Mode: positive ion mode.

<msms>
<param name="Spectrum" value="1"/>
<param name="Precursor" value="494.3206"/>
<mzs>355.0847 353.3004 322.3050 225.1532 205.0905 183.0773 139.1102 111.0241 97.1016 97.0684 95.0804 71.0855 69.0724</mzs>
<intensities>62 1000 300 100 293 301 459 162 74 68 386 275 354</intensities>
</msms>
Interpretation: Mass differences fit C2H8NO4P to 353.3004. By mass alone: 97.1016 C7H13+, 71.0855 C5H11+. It comes off at 27.1 min.

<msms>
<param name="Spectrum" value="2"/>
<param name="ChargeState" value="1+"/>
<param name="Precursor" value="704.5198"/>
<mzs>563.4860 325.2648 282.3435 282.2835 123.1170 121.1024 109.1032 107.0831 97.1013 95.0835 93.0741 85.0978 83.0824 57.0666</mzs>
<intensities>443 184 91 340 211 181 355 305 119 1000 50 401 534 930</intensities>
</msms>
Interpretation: Composition C38H75NO8P+; not identified further. Much of the strong signal is not assigned to this ion. It comes off at 27.2 min.

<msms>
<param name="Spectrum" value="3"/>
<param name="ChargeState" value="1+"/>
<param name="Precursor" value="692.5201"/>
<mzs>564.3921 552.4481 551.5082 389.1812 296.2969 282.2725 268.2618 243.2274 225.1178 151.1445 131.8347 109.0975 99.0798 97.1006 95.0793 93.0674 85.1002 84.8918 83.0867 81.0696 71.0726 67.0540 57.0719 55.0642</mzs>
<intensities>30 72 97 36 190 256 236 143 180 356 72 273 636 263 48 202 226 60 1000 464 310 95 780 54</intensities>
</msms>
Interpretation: Ion C37H75NO8P+, likely [M+H]+ of C37H74NO8P; structure open. Likely class: Glycerophospholipids. (p = 0.85). It comes off at 27.2 min.
Peaks: 67.0540 C5H7+ | 81.0696 C6H9+ | 83.0867 C6H11+ | 85.1002 C6H13+ | 97.1006 C7H13+ | 99.0798 C6H11O+ | 268.2618 C17H34NO+ | 296.2969 C19H38NO+ | 551.5082 C35H67O4+

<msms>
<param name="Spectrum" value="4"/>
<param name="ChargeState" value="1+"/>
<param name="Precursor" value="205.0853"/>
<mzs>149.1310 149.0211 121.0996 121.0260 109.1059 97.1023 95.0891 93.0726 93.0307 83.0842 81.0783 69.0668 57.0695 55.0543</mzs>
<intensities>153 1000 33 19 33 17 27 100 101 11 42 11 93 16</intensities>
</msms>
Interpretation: Tentative composition C12H13O3+. Much of the strong signal is not assigned to this ion. It comes off at 27.3 min.

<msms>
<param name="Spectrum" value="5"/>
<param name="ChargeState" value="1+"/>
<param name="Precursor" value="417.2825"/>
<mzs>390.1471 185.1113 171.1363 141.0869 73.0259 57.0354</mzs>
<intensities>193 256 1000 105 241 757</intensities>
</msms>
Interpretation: Tentative composition C22H41O7+. This ion alone may not settle the call. Much of the strong signal is not assigned to this ion. It comes off at 27.4 min.

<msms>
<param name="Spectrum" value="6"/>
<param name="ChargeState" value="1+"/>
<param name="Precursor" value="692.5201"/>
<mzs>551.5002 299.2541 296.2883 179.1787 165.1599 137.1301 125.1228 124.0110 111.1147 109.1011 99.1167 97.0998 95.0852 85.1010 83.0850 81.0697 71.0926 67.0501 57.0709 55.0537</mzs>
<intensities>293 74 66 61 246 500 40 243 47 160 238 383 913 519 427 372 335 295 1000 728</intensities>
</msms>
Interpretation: Composition C37H75NO8P+; not identified further. Likely class: Glycerophospholipids. (p = 0.94). It comes off at 27.4 min.
Peaks: 55.0537 C4H7+ | 57.0709 C4H9+ | 81.0697 C6H9+ | 83.0850 C6H11+ | 85.1010 C6H13+ | 95.0852 C7H11+ | 97.0998 C7H13+ | 99.1167 C7H15+ | 109.1011 C8H13+ | 179.1787 C13H23+ | 299.2541 C18H35O3+ | 551.5002 C35H67O4+

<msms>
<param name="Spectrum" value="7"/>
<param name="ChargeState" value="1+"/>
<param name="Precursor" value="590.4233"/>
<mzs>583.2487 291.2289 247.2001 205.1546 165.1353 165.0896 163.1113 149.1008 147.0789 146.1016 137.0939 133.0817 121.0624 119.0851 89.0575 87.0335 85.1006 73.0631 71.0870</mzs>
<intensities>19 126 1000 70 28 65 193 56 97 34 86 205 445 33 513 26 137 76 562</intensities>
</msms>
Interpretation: Tentative composition C31H60NO9+. Much of the strong signal is not assigned to this ion. It comes off at 27.4 min.

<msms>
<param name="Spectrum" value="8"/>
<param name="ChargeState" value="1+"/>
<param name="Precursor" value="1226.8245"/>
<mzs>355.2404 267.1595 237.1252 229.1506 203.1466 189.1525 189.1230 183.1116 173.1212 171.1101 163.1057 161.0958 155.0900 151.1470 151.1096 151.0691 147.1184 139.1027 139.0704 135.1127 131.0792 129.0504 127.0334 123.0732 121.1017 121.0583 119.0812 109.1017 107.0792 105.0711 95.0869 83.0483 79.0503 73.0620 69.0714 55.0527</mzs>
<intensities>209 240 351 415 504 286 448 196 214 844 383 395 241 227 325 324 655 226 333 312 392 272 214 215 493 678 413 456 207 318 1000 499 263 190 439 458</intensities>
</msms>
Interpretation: By mass alone: 163.1057 C6H15N2O3+, 121.1017 C9H13+, 109.1017 C8H13+, 95.0869 C7H11+, 69.0714 C5H9+, 55.0527 C4H7+. It comes off at 27.5 min.

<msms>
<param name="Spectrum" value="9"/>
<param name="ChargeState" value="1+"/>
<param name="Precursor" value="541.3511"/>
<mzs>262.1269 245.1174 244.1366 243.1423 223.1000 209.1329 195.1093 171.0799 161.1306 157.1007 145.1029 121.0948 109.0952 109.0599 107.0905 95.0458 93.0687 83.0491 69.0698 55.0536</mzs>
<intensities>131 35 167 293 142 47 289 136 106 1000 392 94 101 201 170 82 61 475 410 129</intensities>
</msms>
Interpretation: By mass alone: 69.0698 C5H9+, 55.0536 C4H7+. It comes off at 27.5 min.

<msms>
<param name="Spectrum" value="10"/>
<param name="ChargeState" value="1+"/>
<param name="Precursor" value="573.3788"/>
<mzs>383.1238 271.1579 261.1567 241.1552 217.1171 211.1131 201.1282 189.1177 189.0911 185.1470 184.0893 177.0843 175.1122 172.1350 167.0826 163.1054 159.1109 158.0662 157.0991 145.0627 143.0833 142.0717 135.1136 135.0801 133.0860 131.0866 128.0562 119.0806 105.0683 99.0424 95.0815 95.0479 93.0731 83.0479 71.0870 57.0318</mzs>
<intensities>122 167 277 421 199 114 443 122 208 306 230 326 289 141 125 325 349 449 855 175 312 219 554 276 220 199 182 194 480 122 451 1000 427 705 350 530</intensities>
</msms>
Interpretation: By mass alone: 172.1350 C9H18NO2+, 71.0870 C5H11+, 57.0318 C3H5O+. It comes off at 27.7 min.

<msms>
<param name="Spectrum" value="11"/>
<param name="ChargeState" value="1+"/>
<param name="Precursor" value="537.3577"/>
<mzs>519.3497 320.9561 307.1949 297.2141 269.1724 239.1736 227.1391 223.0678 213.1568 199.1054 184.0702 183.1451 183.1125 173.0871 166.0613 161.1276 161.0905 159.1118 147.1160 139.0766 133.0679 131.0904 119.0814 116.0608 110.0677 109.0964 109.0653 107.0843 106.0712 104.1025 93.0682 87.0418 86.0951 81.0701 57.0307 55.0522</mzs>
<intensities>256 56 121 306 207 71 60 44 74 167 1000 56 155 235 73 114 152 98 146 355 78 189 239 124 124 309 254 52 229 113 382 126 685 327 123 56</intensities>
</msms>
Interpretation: Mass differences fit H2O to 519.3497. By mass alone: 161.0905 C6H13N2O3+, 86.0951 C5H12N+. It comes off at 27.7 min.

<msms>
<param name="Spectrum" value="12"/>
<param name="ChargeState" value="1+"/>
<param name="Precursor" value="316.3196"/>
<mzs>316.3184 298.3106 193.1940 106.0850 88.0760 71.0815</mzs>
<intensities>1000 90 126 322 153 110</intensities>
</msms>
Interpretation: Tentatively 2-[2-hydroxyethyl(pentadecyl)amino]ethanol, CCCCCCCCCCCCCCCN(CCO)CCO or a related isomer (C19H41NO2, [M+H]+). (p = 0.53). It comes off at 27.7 min.
Ranked candidates: 2-[2-hydroxyethyl(pentadecyl)amino]ethanol, CCCCCCCCCCCCCCCN(CCO)CCO as [M+H]+ 0.53 | FA 19:0, CCCCCCCCCCCCCCCCCCC(=O)O as [M+NH4]+ 0.09 | Methyl stearate, CCCCCCCCCCCCCCCCCC(=O)OC as [M+NH4]+ 0.06 | something else 0.32
Peaks: 88.0760 C4H10NO+ | 106.0850 C4H12NO2+ | 298.3106 C19H40NO+ | 316.3184 C19H42NO2+ (precursor)

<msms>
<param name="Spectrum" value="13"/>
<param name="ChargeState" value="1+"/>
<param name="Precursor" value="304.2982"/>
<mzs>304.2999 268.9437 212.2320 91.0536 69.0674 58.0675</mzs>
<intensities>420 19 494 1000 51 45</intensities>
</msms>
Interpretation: Composition C21H38N+; not identified further. Likely class: Benzene and substituted derivatives. A better scan would help confirm this. (p = 0.96). It comes off at 27.7 min.
Peaks: 91.0536 C7H7+ | 304.2999 C21H38N+ (precursor)

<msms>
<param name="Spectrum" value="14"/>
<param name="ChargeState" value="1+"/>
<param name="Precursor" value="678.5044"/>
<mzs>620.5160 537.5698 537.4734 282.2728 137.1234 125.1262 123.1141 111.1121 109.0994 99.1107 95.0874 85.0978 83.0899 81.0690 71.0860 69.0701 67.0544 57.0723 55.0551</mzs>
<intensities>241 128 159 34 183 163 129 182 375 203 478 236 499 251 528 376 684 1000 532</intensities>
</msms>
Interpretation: Composition C36H73NO8P+; not identified further. A better scan would help confirm this. It comes off at 27.8 min.

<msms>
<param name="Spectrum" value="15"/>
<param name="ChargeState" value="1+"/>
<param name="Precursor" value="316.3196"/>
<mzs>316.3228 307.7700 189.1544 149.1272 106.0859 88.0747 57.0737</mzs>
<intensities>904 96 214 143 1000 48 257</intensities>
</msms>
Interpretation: Tentative composition C19H42NO2+. (p = 0.56). It comes off at 27.9 min.

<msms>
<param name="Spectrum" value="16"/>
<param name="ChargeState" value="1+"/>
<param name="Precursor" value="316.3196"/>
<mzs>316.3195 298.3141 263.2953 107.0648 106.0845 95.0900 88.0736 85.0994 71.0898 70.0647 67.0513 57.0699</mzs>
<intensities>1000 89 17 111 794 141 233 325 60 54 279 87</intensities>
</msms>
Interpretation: Ion C19H42NO2+, likely [M+H]+ of C19H41NO2; structure open. A better scan would help confirm this. (p = 0.82). It comes off at 28.0 min.
Ranked candidates: 2-[2-hydroxyethyl(pentadecyl)amino]ethanol, CCCCCCCCCCCCCCCN(CCO)CCO as [M+H]+ 0.21 | FA 19:0, CCCCCCCCCCCCCCCCCCC(=O)O as [M+NH4]+ 0.05 | Methyl stearate, CCCCCCCCCCCCCCCCCC(=O)OC as [M+NH4]+ 0.04 | something else 0.70
Peaks: 57.0699 C4H9+ | 70.0647 C4H8N+ | 85.0994 C6H13+ | 106.0845 C4H12NO2+ | 316.3195 C19H42NO2+ (precursor)

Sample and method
Species: Streptomyces sp.
Instrument: 6530A Q-TOF LC/MS
Project: Mexican Actinobacterial Isolates
